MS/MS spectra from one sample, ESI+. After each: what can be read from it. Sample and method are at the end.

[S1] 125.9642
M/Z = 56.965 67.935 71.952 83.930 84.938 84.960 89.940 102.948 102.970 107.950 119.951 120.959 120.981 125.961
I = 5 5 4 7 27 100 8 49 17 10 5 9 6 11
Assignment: Reads as inorganic or metal-containing ion. Confidence 0.80. tR 0.1 min.

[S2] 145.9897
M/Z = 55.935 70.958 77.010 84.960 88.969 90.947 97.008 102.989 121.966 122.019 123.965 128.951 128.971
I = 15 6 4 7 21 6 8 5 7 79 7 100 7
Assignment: Reads as inorganic or metal-containing ion. Confidence 0.80. tR 0.1 min.

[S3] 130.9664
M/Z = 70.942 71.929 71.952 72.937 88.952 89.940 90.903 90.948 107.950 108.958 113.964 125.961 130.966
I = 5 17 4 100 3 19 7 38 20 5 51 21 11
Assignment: Reads as inorganic or metal-containing ion. Confidence 0.80. tR 0.1 min.

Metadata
Species: Rattus
Acquired on: Q Exactive
Study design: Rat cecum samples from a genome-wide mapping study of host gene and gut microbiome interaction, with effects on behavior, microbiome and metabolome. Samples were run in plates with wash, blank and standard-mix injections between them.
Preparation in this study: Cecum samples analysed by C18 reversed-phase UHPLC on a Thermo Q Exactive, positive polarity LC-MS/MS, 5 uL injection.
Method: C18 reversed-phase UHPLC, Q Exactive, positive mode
Material: cecum
Project: SEED - Rat Cecum
Accession: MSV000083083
